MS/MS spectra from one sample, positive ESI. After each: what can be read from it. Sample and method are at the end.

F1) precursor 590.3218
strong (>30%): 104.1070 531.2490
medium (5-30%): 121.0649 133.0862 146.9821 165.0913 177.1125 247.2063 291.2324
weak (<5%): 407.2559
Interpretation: Tentatively the lipid LPC 22:6 (C30H50NO7P, [M+Na]+). Retention 397 s.
Peaks: m/z 104.1070 C5H14NO+; m/z 121.0649 C8H9O+; m/z 146.9821 C2H5NaO4P+; m/z 165.0913 C10H13O2+; m/z 247.2063 C17H27O+; m/z 291.2324 C19H31O2+; m/z 531.2490 C27H41NaO7P+ loss of C3H9N

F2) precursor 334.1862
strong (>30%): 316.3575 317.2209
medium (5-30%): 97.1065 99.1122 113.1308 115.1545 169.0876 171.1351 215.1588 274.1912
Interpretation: Tentative composition C15H28NO7+. A better scan would help confirm this. Retention 403 s.

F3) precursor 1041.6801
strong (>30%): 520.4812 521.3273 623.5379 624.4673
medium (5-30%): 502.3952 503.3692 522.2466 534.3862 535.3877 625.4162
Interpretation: Tentative composition C52H101N2O14P2+. The selected precursor is its M+2 isotope peak. Retention 413 s.

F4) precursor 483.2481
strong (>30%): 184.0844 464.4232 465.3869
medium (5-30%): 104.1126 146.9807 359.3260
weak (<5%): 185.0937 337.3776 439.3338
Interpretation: Tentative composition C23H41NaO7P+. This ion alone may not settle the call. Retention 414 s.

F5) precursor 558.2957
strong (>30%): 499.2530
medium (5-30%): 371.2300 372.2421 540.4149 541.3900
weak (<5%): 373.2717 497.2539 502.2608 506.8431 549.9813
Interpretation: Ion formula C26H50KNO7P+; adduct and structure open. This ion alone may not settle the call. Much of the strong signal is not assigned to this ion. Retention 418 s.

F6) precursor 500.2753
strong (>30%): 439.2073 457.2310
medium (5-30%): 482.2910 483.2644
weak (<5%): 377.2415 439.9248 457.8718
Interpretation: Ion formula C23H44NNaO7P+; adduct and structure open. A better scan would help confirm this. Retention 427 s.

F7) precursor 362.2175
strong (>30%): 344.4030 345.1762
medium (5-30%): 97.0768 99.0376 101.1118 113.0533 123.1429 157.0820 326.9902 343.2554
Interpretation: Ion formula C17H32NO7+; adduct and structure open. A better scan would help confirm this. Retention 428 s.

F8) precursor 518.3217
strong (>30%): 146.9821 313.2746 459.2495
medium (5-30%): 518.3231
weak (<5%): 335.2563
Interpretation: Tentatively the lipid LPC 16:0 (C24H50NO7P, [M+Na]+). Retention 434 s.
Peaks: m/z 146.9821 C2H5NaO4P+; m/z 313.2746 C19H37O3+; m/z 459.2495 C21H41NaO7P+ loss of C3H9N; m/z 518.3231 C24H50NNaO7P+ (precursor)

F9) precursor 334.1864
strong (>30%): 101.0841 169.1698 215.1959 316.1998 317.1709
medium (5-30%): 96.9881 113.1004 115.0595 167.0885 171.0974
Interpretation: Ion formula C15H28NO7+; adduct and structure open. A better scan would help confirm this. Retention 441 s.

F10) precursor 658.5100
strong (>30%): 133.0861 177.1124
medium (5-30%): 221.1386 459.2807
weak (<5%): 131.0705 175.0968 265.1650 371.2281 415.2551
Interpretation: Ion C33H72NO11+, likely [M+NH4]+ of C33H68O11; structure open. Retention 446 s.
Chance of each structure for C33H68O11 [M+NH4]+: CCCCCCCCCCCC(C)OCCOCCOCCOCCOCCOCCOCCOCCOCCOCCO, p=0.13; C13-Alcohol-10-ethoxylate, CCCCCCCCCCCCCOCCOCCOCCOCCOCCOCCOCCOCCOCCOCCO, p=0.11; not listed, p=0.76
Peaks: m/z 133.0861 C6H13O3+; m/z 177.1124 C8H17O4+; m/z 221.1386 C10H21O5+; m/z 459.2807 C20H43O11+ loss of C13H29N

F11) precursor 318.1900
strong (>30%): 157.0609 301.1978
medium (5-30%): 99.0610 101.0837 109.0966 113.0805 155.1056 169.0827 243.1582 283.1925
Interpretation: Ion formula C15H28NO6+; adduct and structure open. A better scan would help confirm this. Much of the strong signal is not assigned to this ion. Retention 449 s.

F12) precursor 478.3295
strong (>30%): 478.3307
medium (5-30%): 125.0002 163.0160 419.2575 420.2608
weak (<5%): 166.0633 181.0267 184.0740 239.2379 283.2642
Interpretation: Probably LPC O-16:2, C24H48NO6P, as [M+H]+. Retention 452 s.
Peaks: m/z 125.0002 C2H6O4P+; m/z 163.0160 C5H8O4P+; m/z 181.0267 C5H10O5P+; m/z 184.0740 C5H15NO4P+; m/z 283.2642 C18H35O2+ loss of C6H14NO4P; m/z 419.2575 C21H40O6P+ loss of C3H9N; m/z 478.3307 C24H49NO6P+ (precursor)

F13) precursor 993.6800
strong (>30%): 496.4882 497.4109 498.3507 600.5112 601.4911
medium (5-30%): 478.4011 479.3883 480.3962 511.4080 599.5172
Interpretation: Tentative composition C48H101N2O14P2+. The selected precursor is its M+2 isotope peak. Retention 454 s.

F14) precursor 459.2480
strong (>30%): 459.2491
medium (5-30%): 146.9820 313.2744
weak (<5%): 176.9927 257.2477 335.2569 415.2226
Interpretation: Tentatively C=COP(=O)(O)OCC(O)COC(=O)CCCCCCCCCCCCCCC or a related isomer (C21H41O7P, [M+Na]+). Retention 455 s.
Chance of each structure for C21H41O7P [M+Na]+: C=COP(=O)(O)OCC(O)COC(=O)CCCCCCCCCCCCCCC, p=0.25; CCCCCCCCCCCCCCCC(=O)OCC(O)COP1(=O)OCCO1 (in silico), p=0.10; not listed, p=0.65
Peaks: m/z 146.9820 C2H5NaO4P+; m/z 313.2744 C19H37O3+ loss of C2H4NaO4P; m/z 415.2226 C19H37NaO6P+ loss of C2H4O; m/z 459.2491 C21H41NaO7P+ (precursor)

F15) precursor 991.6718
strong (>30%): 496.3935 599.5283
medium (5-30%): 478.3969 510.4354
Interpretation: Ion formula C48H101N2O14P2+; adduct and structure open. A better scan would help confirm this. Retention 461 s.
Peaks: m/z 599.5283 C35H72N2O3P+

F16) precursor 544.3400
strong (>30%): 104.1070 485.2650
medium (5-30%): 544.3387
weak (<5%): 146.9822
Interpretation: Probably LPC 20:4, C28H50NO7P, as [M+H]+. Retention 465 s.
Peaks: m/z 104.1070 C5H14NO+; m/z 485.2650 C25H42O7P+ loss of C3H9N; m/z 544.3387 C28H51NO7P+ (precursor)

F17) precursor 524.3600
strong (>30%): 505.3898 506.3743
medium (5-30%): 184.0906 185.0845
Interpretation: Tentative composition C26H53NO7P+. The selected precursor is its M+2 isotope peak. Retention 466 s.

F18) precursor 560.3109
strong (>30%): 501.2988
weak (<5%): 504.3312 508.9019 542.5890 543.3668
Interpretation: Probably LPC 18:1, C26H52NO7P, as [M+K]+. A better scan would help confirm this. Retention 471 s.

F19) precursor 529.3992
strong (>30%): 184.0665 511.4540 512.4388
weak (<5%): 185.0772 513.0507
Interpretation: Tentative composition C32H53N2O4+. A better scan would help confirm this. Much of the strong signal is not assigned to this ion. Retention 473 s.

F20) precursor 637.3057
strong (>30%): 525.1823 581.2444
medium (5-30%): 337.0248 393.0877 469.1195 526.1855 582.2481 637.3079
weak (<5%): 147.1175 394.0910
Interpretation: Tentative composition C33H51O8P2+. Retention 473 s.
Chance of each structure for C33H50O8P2 [M+H]+: CC(C)(C)c1ccc(OP2(=O)OCC3(CO2)COP(=O)(Oc2ccc(C(C)(C)C)cc2C(C)(C)C)OC3)c(C(C)(C)C)c1, p=0.47; not listed, p=0.53
Peaks: m/z 393.0877 C15H23O8P2+; m/z 469.1195 C21H27O8P2+ loss of C12H24; m/z 525.1823 C25H35O8P2+ loss of C8H16; m/z 581.2444 C29H43O8P2+ loss of C4H8; m/z 637.3079 C33H51O8P2+ (precursor)

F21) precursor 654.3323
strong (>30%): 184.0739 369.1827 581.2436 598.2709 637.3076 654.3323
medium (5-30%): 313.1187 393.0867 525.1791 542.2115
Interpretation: Tentative composition C33H54NO8P2+. A better scan would help confirm this. Retention 476 s.
Peaks: m/z 184.0739 C5H15NO4P+; m/z 313.1187 C15H22O5P+; m/z 369.1827 C19H30O5P+; m/z 393.0867 C15H23O8P2+; m/z 525.1791 C25H35O8P2+ loss of C8H19N; m/z 581.2436 C29H43O8P2+ loss of C4H11N; m/z 598.2709 C29H46NO8P2+ loss of C4H8; m/z 637.3076 C33H51O8P2+ loss of NH3; m/z 654.3323 C33H54NO8P2+ (precursor)

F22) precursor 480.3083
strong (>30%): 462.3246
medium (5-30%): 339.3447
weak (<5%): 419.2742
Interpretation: Tentative composition C23H47NO7P+. A better scan would help confirm this. Much of the strong signal is not assigned to this ion. Retention 479 s.

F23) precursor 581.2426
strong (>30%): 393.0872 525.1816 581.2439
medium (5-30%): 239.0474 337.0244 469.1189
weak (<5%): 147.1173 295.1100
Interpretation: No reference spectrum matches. Formula candidates: C29H43O8P2+ 0.21. Losses from the precursor: C4H8 to 525.1816. Small ions: 147.1173 C11H15+. Retention 480 s.

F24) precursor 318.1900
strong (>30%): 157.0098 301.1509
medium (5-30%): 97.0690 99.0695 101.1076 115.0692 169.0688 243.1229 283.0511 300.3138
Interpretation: Ion formula C15H28NO6+; adduct and structure open. A better scan would help confirm this. Retention 492 s.

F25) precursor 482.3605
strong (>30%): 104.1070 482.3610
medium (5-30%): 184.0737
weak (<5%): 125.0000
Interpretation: Probably LPC O-16:0, C24H52NO6P, as [M+H]+. Retention 495 s.
Peaks: m/z 104.1070 C5H14NO+; m/z 184.0737 C5H15NO4P+; m/z 482.3610 C24H53NO6P+ (precursor)

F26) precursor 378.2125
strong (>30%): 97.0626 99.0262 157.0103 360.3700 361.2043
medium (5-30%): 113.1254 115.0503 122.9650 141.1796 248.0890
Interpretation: Tentative composition C17H32NO8+. A better scan would help confirm this. Retention 499 s.

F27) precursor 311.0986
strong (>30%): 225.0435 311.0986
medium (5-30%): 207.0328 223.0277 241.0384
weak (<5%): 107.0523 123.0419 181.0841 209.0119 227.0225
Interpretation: Likely siloxane background ion. Retention 504 s.

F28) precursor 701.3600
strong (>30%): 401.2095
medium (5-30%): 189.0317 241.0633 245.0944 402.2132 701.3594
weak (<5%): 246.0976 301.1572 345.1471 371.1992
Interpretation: Tentative composition C35H59O10P2+. Retention 512 s.
Peaks: m/z 189.0317 C7H10O4P+; m/z 241.0633 C11H14O4P+; m/z 245.0944 C11H18O4P+; m/z 401.2095 C20H34O6P+; m/z 701.3594 C35H59O10P2+ (precursor)

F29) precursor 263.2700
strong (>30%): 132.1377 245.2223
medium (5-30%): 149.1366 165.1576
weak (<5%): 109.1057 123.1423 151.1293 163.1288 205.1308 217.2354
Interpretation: Tentative composition C14H35N2O2+. A better scan would help confirm this. Retention 518 s.
Peaks: m/z 132.1377 C7H18NO+ loss of C7H17NO

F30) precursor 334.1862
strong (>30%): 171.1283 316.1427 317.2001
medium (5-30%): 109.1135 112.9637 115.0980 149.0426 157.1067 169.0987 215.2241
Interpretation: Ion formula C15H28NO7+; adduct and structure open. A better scan would help confirm this. Retention 522 s.

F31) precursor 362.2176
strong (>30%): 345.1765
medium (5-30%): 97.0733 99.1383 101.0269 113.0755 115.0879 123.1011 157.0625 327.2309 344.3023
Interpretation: Ion formula C17H32NO7+; adduct and structure open. A better scan would help confirm this. Retention 524 s.

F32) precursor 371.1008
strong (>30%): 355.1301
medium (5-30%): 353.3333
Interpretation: Likely siloxane background ion. A better scan would help confirm this. Retention 526 s.

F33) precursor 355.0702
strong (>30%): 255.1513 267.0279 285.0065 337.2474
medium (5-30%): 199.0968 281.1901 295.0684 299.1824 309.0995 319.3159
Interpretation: Likely siloxane background ion. A better scan would help confirm this. Retention 529 s.

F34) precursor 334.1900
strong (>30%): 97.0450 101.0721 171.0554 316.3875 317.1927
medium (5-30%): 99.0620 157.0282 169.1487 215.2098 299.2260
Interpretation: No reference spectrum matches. Formula: undetermined. Retention 536 s.

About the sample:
Species: Homo sapiens
Acquired on: LTQ Velos ETD
Study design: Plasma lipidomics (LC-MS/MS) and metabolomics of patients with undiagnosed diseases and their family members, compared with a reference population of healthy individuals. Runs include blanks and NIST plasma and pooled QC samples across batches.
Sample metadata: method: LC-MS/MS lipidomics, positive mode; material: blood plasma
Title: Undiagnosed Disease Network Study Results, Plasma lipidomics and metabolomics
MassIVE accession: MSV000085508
